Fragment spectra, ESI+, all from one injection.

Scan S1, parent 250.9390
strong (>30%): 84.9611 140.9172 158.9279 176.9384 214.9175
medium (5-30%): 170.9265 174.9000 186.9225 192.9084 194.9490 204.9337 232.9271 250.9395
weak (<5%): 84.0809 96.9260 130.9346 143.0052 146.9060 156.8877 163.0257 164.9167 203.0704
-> Likely inorganic or metal-containing ion. Elutes at 0.2 min.

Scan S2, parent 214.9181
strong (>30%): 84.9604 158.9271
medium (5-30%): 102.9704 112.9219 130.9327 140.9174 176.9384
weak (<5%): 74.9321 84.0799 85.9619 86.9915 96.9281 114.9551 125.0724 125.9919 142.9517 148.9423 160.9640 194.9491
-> Likely inorganic or metal-containing ion. Elutes at 0.2 min.

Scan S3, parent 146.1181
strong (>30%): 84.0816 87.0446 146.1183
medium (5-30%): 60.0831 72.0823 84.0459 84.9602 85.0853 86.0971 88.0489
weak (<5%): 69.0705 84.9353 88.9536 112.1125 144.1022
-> Tentatively Acetylcholine, CC(=O)OCC[N+](C)(C)C (C7H16NO2, [M]+). Elutes at 0.2 min.
Structure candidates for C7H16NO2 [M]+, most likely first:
- 0.55 Acetylcholine, CC(=O)OCC[N+](C)(C)C
- 0.09 Deoxycarnitine, C[N+](C)(C)CCCC(=O)O
- 0.36 other
Annotated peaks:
- 69.0705: C5H9+ (loss of C2H7NO2)
- 84.0816: C5H10N+ (loss of C2H6O2)
- 86.0971: C5H12N+ (loss of C2H4O2)
- 87.0446: C4H7O2+ (loss of C3H9N)
- 146.1183: C7H16NO2+ precursor

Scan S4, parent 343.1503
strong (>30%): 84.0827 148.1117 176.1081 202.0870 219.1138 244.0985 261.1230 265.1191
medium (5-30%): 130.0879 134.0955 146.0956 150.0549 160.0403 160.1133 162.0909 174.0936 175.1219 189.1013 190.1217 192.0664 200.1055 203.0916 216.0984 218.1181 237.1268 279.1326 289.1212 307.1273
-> Likely formula C15H22N2O7 ([M+H]+, ion C15H23N2O7+). Elutes at 0.5 min.
Structure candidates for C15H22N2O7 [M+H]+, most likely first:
- 0.13 NC(CCCCn1c(C(=O)O)ccc1C1OCC(O)C1O)C(=O)O (in silico)
- 0.87 other
Annotated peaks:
- 150.0549: C8H8NO2+
- 160.0403: C9H6NO2+
- 160.1133: C11H14N+
- 176.1081: C11H14NO+
- 192.0664: C10H10NO3+
- 202.0870: C12H12NO2+
- 218.1181: C13H16NO2+
- 219.1138: C12H15N2O2+
- 244.0985: C14H14NO3+ (loss of CH9NO4)
- 261.1230: C14H17N2O3+ (loss of CH6O4)
- 265.1191: C13H17N2O4+ (loss of C2H6O3)
- 289.1212: C15H17N2O4+ (loss of 3 H2O)

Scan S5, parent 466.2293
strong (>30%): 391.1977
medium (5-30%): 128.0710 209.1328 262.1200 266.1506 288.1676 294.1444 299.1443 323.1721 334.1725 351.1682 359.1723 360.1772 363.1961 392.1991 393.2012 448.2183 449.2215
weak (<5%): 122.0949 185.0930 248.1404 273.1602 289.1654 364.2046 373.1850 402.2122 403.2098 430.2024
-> Neutral losses: H2O to 448.2183, C2H5NO2 to 391.1977. Elutes at 0.5 min.

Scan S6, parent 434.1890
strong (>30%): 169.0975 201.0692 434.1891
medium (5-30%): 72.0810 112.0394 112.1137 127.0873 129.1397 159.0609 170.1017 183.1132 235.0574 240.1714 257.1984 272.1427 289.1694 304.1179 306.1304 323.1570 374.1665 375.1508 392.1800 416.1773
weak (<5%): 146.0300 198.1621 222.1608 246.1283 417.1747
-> Likely formula C17H31N5O4S2 ([M+H]+, ion C17H32N5O4S2+). A better scan would help confirm this. Elutes at 0.6 min.
Annotated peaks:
- 72.0810: C4H10N+
- 112.0394: C5H6NO2+
- 127.0873: C6H11N2O+
- 129.1397: C7H17N2+
- 169.0975: C8H13N2O2+
- 183.1132: C9H15N2O2+
- 201.0692: C8H13N2O2S+
- 222.1608: C12H20N3O+
- 240.1714: C12H22N3O2+
- 246.1283: C10H20N3O2S+
- 257.1984: C12H25N4O2+
- 272.1427: C12H22N3O2S+
- 289.1694: C12H25N4O2S+
- 306.1304: C12H24N3O2S2+
- 392.1800: C15H30N5O3S2+ (loss of C2H2O)
- 434.1891: C17H32N5O4S2+ precursor

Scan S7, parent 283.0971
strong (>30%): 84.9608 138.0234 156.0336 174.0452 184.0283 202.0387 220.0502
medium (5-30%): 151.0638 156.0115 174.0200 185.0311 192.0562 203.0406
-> Probably not a sample metabolite as such: calcium adduct ion, CaC11H19N2O4+. Elutes at 0.7 min.

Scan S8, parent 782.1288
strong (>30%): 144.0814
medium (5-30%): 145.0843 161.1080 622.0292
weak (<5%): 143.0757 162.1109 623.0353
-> Low-mass fragments fit 161.1080 C10H13N2+, 144.0814 C10H10N+. Elutes at 1.7 min.

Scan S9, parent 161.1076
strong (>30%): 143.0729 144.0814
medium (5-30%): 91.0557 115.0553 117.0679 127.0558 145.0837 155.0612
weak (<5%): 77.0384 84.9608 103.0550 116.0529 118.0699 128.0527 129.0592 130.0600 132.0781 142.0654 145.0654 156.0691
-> Likely Tryptamine, NCCc1c[nH]c2ccccc12 (C10H12N2, [M+H]+). Elutes at 1.7 min.
Structure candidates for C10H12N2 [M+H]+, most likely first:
- 0.83 Tryptamine, NCCc1c[nH]c2ccccc12
- 0.17 other
Annotated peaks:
- 115.0553: C9H7+ (loss of CH6N2)
- 143.0729: C10H9N+•
- 144.0814: C10H10N+ (loss of NH3)

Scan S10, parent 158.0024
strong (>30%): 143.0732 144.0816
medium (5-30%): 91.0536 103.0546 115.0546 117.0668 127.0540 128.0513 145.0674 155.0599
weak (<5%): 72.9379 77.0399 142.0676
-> No confident match or formula. Elutes at 1.7 min.

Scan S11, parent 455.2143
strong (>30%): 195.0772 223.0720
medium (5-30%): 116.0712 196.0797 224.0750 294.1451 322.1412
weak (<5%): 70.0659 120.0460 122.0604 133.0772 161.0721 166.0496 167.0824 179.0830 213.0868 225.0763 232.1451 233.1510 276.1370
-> Ranked ion formulas (unconfirmed): C20H31N4O8+ 0.10. Low-mass fragments fit 116.0712 C5H10NO2+. Elutes at 2.3 min.

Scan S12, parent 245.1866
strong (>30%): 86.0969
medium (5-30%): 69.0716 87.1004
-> [M+H]+ of C12H24N2O3; a weak lead is H-Leu-Ile-OH, CCC(C)C(NC(=O)C(N)CC(C)C)C(=O)O or something close to it. Class: Carboxylic acids and derivatives. Elutes at 2.5 min.
Structure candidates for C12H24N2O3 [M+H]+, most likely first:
- 0.06 Isoleucylisoleucine, CCC(C)C(N)C(=O)NC(C(=O)O)C(C)CC
- 0.05 Leucylleucine, CC(C)CC(N)C(=O)NC(CC(C)C)C(=O)O
- 0.05 H-Leu-Ile-OH, CCC(C)C(NC(=O)C(N)CC(C)C)C(=O)O
- 0.04 H-Ile-Leu-OH, CCC(C)C(N)C(=O)NC(CC(C)C)C(=O)O
- 0.80 other
Annotated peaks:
- 86.0969: C5H12N+

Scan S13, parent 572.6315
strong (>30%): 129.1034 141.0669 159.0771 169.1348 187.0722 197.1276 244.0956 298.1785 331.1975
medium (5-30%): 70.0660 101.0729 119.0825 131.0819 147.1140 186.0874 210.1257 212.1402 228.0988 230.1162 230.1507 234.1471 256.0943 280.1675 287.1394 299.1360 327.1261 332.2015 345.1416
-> Low-mass fragments fit 169.1348 C9H17N2O+, 159.0771 C6H11N2O3+, 131.0819 C5H11N2O2+, 129.1034 C6H13N2O+, 70.0660 C4H8N+. Commonly read as 70.0660 (proline immonium), though other structures fit. Elutes at 2.7 min.

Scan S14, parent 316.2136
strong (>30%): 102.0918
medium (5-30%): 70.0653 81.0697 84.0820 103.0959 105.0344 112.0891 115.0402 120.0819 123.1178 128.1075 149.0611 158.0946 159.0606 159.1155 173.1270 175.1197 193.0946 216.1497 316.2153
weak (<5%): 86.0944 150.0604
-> Likely formula C16H29NO5 ([M+H]+, ion C16H30NO5+). Elutes at 2.7 min.
Structure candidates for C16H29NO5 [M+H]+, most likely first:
- 0.21 COC(=O)CCC(=O)OCCN1C(C)(C)CC(O)CC1(C)C
- 0.06 COC(=O)CCC(=O)OC1CC(C)(C)N(CCO)C(C)(C)C1 (in silico)
- 0.73 other
Annotated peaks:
- 70.0653: C4H8N+
- 81.0697: C6H9+
- 84.0820: C5H10N+
- 102.0918: C5H12NO+
- 105.0344: C7H5O+
- 115.0402: C5H7O3+
- 120.0819: C8H10N+
- 123.1178: C9H15+
- 128.1075: C7H14NO+
- 149.0611: C9H9O2+
- 316.2153: C16H30NO5+ precursor

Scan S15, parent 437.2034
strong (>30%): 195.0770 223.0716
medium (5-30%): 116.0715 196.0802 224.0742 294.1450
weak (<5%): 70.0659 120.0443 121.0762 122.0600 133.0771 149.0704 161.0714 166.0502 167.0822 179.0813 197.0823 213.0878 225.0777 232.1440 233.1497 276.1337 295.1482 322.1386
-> Ion formula probably C20H29N4O7+. Elutes at 2.8 min.
Annotated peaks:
- 116.0715: C5H10NO2+
- 195.0770: C9H11N2O3+
- 223.0716: C10H11N2O4+
- 294.1450: C14H20N3O4+

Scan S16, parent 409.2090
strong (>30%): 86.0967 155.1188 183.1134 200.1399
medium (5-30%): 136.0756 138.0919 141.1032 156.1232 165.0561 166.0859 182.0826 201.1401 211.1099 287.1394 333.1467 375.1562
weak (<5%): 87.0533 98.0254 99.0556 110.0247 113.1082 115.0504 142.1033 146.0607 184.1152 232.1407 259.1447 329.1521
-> [M+H]+ of C19H28N4O6; a weak lead is Asn-Leu-Tyr, CC(C)CC(NC(=O)C(N)CC(N)=O)C(=O)NC(Cc1ccc(O)cc1)C(=O)O or something close to it. Elutes at 2.8 min.
Structure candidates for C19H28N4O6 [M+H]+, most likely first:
- 0.42 Asn-Leu-Tyr, CC(C)CC(NC(=O)C(N)CC(N)=O)C(=O)NC(Cc1ccc(O)cc1)C(=O)O
- 0.10 Asn-Ile-Tyr, CCC(C)C(NC(=O)C(N)CC(N)=O)C(=O)NC(Cc1ccc(O)cc1)C(=O)O
- 0.48 other
Annotated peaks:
- 86.0967: C5H12N+
- 110.0247: C5H4NO2+
- 136.0756: C8H10NO+
- 138.0919: C8H12NO+
- 141.1032: C7H13N2O+
- 155.1188: C8H15N2O+
- 165.0561: C9H9O3+
- 182.0826: C9H12NO3+
- 183.1134: C9H15N2O2+
- 200.1399: C9H18N3O2+
- 201.1401: C13H17N2+
- 211.1099: C10H15N2O3+
- 287.1394: C16H19N2O3+
- 333.1467: C17H21N2O5+ (loss of C2H8N2O)

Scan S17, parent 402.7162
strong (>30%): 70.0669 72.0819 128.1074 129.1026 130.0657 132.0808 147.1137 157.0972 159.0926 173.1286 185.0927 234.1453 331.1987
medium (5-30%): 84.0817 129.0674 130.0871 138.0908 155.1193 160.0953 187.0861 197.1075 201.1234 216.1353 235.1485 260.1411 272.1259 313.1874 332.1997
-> Low-mass fragments fit 159.0926 C10H11N2+, 155.1193 C8H15N2O+, 132.0808 C9H10N+, 130.0871 C6H12NO2+, 130.0657 C9H8N+, 84.0817 C5H10N+, 72.0819 C4H10N+. Commonly read as 159.0926 (tryptophan immonium), 130.0657 (indole methylene), 84.0817 (lysine or pipecolate immonium), though other structures fit. Elutes at 2.8 min.

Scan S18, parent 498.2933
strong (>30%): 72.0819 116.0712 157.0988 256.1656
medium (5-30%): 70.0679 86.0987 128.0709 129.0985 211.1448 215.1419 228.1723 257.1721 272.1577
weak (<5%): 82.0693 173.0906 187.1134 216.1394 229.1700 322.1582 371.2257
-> Likely formula C23H39N5O7 ([M+H]+, ion C23H40N5O7+). Elutes at 2.8 min.
Annotated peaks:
- 72.0819: C4H10N+
- 116.0712: C5H10NO2+
- 128.0709: C6H10NO2+
- 157.0988: C7H13N2O2+
- 187.1134: C13H15O+
- 211.1448: C11H19N2O2+
- 215.1419: C13H17N3+•
- 228.1723: C11H22N3O2+
- 229.1700: C15H21N2+
- 256.1656: C12H22N3O3+
- 272.1577: C7H22N5O6+

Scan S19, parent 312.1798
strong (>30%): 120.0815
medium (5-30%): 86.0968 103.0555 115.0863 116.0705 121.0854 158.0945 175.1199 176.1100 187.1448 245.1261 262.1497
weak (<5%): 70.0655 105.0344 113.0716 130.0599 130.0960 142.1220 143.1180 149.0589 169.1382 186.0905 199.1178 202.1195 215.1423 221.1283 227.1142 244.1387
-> Low-mass fragments fit 120.0815 C8H10N+, 116.0705 C5H10NO2+, 115.0863 C5H11N2O+, 103.0555 C8H7+, 86.0968 C5H12N+. Commonly read as 120.0815 (phenylalanine immonium), though other structures fit. Elutes at 2.9 min.

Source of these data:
Organism: Acinonyx jubatus
Mass spectrometer: maXis
Study design: Fecal metabolomes of captive cheetahs were profiled during a planned diet change, as part of a study of cheetah liver necrosis syndrome.
Method: C18 UHPLC, maXis Q-TOF, positive mode
Material: feces
Treatment: diet transition phase 1
Extract: 50% methanol
Study: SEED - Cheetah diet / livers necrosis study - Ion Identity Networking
Tags: cheetah, liver, diet, food, fecal
Accession: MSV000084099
